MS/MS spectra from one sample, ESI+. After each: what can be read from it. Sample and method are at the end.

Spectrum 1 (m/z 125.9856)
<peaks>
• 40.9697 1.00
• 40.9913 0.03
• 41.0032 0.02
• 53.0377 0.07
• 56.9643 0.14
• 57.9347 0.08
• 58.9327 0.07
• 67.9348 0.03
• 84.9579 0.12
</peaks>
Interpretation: Likely inorganic or metal-containing ion. Confidence 0.80. Observed at 205 s.

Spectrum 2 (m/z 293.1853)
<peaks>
• 103.0546 0.02
• 188.1068 0.12 (C12H14NO+)
• 234.1128 1.00 (C13H16NO3+ loss of C3H9N)
• 235.1187 0.04
• 293.1858 0.28 (C16H25N2O3+ precursor)
</peaks>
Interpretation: Likely formula C16H25N2O3 ([M]+, ion C16H25N2O3+). Likely class: Carboxylic acids and derivatives. Confidence 0.84. Observed at 206 s.
Ranked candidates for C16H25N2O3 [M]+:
  C[N+](C)(C)CCCC(=O)NC(Cc1ccccc1)C(=O)O (in silico) 0.22
  other 0.78

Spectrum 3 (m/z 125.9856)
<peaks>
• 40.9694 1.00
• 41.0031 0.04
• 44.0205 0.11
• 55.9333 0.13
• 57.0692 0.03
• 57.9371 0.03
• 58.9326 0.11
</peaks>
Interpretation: Likely inorganic or metal-containing ion. Confidence 0.80. Observed at 209 s.

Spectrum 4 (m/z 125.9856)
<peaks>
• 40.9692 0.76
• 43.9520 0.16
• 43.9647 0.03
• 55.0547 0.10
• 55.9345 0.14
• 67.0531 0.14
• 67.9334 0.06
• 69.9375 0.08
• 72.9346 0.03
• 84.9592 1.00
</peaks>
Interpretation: Likely inorganic or metal-containing ion. Confidence 0.80. Observed at 207 s.

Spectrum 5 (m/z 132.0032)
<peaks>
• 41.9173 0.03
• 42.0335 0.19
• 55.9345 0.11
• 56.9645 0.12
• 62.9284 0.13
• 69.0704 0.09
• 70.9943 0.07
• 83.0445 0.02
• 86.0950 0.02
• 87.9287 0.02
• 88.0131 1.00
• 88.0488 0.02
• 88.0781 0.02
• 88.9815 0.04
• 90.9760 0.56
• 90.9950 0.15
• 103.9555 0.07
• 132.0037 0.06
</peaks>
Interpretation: Likely salt cluster ion: C3H4NO2Na2+. This scan alone may not settle the call. Confidence 0.95. Observed at 207 s.

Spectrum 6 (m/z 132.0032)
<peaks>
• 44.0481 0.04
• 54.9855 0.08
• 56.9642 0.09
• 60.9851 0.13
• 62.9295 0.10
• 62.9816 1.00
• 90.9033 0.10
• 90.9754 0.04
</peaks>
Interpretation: Likely inorganic or metal-containing ion. This scan alone may not settle the call. Confidence 0.78. Observed at 208 s.

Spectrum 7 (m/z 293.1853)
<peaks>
• 43.0169 0.03
• 55.0543 0.03
• 68.0495 0.07 (C4H6N+)
• 69.0331 0.03
• 79.0541 0.23 (C6H7+)
• 86.0593 0.15 (C4H8NO+)
• 91.0530 0.12
• 93.0700 0.02
• 103.0543 1.00 (C8H7+)
• 107.0493 0.25 (C7H7O+)
• 120.0801 0.04 (C8H10N+)
• 121.0640 0.03
• 128.0491 0.40 (C9H6N+)
• 131.0497 0.03
• 143.0865 0.03
• 146.0597 0.17 (C9H8NO+)
• 146.0940 0.02
• 154.0662 0.02
• 169.0879 0.04
• 170.0960 0.27
• 188.1075 0.34 (C12H14NO+)
</peaks>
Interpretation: Likely formula C16H24N2O3 ([M+H]+, ion C16H25N2O3+). Confidence 0.85. Observed at 206 s.
Ranked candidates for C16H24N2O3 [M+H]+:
  CC(C)NCCCC(=O)NC(Cc1ccccc1)C(=O)O 0.49
  CC(C)NCCCC(=O)NCC(C(=O)O)c1ccccc1 0.13
  other 0.38

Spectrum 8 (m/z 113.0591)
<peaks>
• 41.0380 1.00 (C3H5+ loss of C3H4O2)
• 41.0629 0.02
• 43.0173 0.39 (C2H3O+ loss of C4H6O)
• 53.0369 0.36
• 53.0516 0.05
• 54.9845 0.11
• 55.0176 0.06 (C3H3O+ loss of C3H6O)
• 55.9337 0.17
• 56.9624 0.08
• 58.9587 0.05
• 71.9290 0.23
</peaks>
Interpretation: Ion formula probably C6H9O2+. Confidence 0.90. Observed at 207 s.

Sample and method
Organism: Aspergillus section Flavi
Mass spectrometer: Agilent Quadrupole Time-of-Flight LC/MS
Sample metadata: extract: isopropanol:ethyl acetate (1:3) with 1% formic acid; time: 7 days; material: agar culture plugs; medium: Czapek yeast agar (CYA)
Project: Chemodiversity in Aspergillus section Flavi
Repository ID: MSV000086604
